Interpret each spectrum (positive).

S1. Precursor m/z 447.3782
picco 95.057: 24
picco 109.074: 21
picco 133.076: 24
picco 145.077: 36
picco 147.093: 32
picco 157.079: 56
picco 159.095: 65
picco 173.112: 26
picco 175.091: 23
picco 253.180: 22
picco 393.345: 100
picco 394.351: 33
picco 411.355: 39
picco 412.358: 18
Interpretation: Neutral losses: 3 H2O to 393.345. Small ions: 133.076 C8H9N2+. Formula: undetermined. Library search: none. Elutes at 7.0 min.

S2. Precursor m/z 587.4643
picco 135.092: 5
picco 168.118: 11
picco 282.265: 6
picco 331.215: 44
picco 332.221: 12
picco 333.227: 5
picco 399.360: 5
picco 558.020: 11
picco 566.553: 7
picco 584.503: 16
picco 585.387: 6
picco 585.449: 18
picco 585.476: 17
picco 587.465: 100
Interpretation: Small ions: 135.092 C8H11N2+. Formula: undetermined. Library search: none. Elutes at 8.2 min.

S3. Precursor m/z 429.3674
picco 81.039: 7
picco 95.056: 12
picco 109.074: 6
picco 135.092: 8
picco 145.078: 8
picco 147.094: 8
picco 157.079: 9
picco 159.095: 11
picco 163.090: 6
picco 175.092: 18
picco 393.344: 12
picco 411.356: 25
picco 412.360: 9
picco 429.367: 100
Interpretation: Neutral losses: H2O to 411.356, 2 H2O to 393.344. Formula: undetermined. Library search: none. Elutes at 6.9 min.

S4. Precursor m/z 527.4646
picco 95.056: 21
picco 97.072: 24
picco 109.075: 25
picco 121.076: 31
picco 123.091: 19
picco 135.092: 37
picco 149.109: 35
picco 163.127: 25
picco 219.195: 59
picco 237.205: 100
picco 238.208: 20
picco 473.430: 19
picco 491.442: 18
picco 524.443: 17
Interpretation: Neutral losses: 2 H2O to 491.442. Small ions: 121.076 C7H9N2+. Formula: undetermined. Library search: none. Elutes at 7.0 min.

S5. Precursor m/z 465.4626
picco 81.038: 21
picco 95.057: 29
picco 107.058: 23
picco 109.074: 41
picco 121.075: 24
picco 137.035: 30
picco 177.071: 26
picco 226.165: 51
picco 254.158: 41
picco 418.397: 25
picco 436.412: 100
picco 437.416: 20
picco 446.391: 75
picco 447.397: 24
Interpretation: Formula: undetermined. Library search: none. Elutes at 7.2 min.

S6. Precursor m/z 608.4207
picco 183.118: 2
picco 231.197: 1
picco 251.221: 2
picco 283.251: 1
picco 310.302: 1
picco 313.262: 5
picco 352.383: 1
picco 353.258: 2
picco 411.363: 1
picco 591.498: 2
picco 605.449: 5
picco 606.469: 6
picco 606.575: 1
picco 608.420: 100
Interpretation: Ion formula probably C36H60NNaO3P+. Another ion of the same compound would help confirm this. Elutes at 7.9 min.

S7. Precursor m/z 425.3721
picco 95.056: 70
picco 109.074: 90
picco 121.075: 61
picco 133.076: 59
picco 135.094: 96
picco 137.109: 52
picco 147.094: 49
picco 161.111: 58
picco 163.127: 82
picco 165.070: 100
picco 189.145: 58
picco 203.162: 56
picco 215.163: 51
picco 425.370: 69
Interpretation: Small ions: 165.070 C13H9+, 133.076 C8H9N2+. Formula: undetermined. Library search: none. Elutes at 7.3 min.

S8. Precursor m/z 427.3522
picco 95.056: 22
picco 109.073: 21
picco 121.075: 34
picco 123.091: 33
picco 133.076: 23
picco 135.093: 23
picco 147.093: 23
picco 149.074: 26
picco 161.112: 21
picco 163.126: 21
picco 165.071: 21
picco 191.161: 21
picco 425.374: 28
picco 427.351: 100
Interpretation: Small ions: 133.076 C8H9N2+. Formula: undetermined. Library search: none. Elutes at 7.5 min.

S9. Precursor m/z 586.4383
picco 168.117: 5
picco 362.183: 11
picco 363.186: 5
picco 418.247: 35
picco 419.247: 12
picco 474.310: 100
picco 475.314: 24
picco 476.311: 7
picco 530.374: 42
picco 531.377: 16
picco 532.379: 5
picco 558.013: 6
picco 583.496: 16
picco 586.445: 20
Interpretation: Ion formula probably C36H61NO3P+. A better scan would help confirm this. Elutes at 7.9 min.

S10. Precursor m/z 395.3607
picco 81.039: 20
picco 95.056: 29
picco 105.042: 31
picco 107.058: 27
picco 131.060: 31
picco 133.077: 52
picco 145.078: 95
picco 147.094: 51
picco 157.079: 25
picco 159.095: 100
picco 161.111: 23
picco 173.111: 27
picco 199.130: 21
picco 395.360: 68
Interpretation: Small ions: 131.060 C8H7N2+. Formula: undetermined. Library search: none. Elutes at 6.8 min.

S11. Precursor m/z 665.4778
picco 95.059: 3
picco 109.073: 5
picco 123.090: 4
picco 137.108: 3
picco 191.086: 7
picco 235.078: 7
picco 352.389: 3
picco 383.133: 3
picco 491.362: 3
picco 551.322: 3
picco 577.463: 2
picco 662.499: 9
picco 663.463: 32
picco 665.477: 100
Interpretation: Small ions: 137.108 C8H13N2+. Formula: undetermined. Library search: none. Elutes at 7.5 min.

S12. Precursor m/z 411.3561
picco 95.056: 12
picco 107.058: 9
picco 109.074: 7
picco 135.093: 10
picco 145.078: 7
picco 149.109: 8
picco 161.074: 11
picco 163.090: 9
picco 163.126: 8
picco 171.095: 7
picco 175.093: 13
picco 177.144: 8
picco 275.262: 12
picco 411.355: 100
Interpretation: Formula: undetermined. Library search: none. Elutes at 7.9 min.

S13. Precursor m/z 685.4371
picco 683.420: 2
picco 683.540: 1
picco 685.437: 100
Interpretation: Ion formula C42H63NaO4P+; adduct and structure open. Another ion of the same compound would help confirm this. Elutes at 8.2 min.

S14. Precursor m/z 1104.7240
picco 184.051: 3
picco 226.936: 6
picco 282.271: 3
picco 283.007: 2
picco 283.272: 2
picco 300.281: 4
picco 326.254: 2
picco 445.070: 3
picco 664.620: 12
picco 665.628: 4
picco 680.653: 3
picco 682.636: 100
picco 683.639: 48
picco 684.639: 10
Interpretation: Tentatively MIPC-D (C24), CCCCCCCCCCCCCCCCCCCCCC(O)C(O)C(=O)NC(COP(=O)(O)OC1C(O)C(O)C(O)C(O)C1OC1OC(CO)C(O)C(O)C1O)C(O)C(O)CCCCCCCCCCCCCC or a related isomer (C54H106NO19P, [M+H]+). (p = 0.52). Elutes at 9.3 min.
Candidates for C54H106NO19P [M+H]+, with the chance of each: MIPC-D (C24), CCCCCCCCCCCCCCCCCCCCCC(O)C(O)C(=O)NC(COP(=O)(O)OC1C(O)C(O)C(O)C(O)C1OC1OC(CO)C(O)C(O)C1O)C(O)C(O)CCCCCCCCCCCCCC: 0.10; something else: 0.90
Annotated peaks: 682.636 C42H84NO5+

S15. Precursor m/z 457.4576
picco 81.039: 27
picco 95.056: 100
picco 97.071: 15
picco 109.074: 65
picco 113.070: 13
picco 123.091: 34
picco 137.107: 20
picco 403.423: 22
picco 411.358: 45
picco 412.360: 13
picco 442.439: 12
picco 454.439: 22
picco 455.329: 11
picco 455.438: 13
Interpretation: Small ions: 137.107 C8H13N2+, 123.091 C7H11N2+. Formula: undetermined. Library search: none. Elutes at 7.3 min.

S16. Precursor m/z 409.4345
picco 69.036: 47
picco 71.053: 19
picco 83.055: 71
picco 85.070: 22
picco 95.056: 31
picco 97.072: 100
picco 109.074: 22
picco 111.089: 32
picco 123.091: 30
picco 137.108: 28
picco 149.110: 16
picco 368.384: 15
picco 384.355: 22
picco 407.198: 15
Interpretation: Formula: undetermined. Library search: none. Elutes at 7.7 min.

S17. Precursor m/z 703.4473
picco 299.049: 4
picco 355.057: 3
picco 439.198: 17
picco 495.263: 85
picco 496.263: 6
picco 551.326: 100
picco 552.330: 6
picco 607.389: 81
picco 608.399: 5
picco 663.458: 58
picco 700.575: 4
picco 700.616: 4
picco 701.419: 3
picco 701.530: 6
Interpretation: Ion formula probably C42H65NaO5P+. (p = 0.87). Elutes at 8.5 min.
Annotated peaks: 607.389 C36H57NaO4P+ (C6H8O lost); 551.326 C32H49NaO4P+ (C10H16O lost); 495.263 C28H41NaO4P+

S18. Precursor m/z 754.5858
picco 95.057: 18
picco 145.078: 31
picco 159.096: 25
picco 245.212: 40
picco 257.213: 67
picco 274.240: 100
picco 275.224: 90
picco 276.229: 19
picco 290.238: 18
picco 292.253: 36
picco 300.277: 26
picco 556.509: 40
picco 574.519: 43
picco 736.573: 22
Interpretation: Neutral losses: H2O to 736.573. Formula: undetermined. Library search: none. Elutes at 6.8 min.

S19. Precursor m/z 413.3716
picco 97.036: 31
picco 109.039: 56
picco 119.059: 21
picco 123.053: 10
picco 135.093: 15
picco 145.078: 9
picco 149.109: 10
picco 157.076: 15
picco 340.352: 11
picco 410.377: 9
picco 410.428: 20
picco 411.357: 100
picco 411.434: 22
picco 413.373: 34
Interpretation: Small ions: 157.076 C10H9N2+. Formula: undetermined. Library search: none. Elutes at 8.0 min.

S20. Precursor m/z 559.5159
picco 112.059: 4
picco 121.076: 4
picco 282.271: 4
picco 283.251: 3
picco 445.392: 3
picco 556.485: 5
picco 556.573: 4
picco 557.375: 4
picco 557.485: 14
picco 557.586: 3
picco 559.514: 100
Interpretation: Reads as inorganic or metal-containing ion. A better scan would help confirm this. (p = 0.76). Elutes at 8.7 min.

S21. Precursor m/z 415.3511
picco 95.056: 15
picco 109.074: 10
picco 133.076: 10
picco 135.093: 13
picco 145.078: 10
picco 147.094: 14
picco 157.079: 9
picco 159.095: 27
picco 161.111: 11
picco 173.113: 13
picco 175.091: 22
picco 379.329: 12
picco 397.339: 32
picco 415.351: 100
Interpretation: Neutral losses: H2O to 397.339, 2 H2O to 379.329. Small ions: 133.076 C8H9N2+. Formula: undetermined. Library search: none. Elutes at 6.8 min.

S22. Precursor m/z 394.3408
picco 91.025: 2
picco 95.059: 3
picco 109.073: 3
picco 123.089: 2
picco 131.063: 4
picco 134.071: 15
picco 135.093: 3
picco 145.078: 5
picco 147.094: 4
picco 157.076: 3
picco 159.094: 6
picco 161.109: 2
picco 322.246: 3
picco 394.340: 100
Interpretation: Small ions: 157.076 C10H9N2+, 134.071 C7H8N3+. Formula: undetermined. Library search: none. Elutes at 7.3 min.

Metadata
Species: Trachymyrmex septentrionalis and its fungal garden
Mass spectrometer: impact HD
Latitude and longitude as deposited: 39.72 N, 74.69 W
Chamber: top
Material: fungus garden
Extract: dichloromethane:methanol 2:1
Study: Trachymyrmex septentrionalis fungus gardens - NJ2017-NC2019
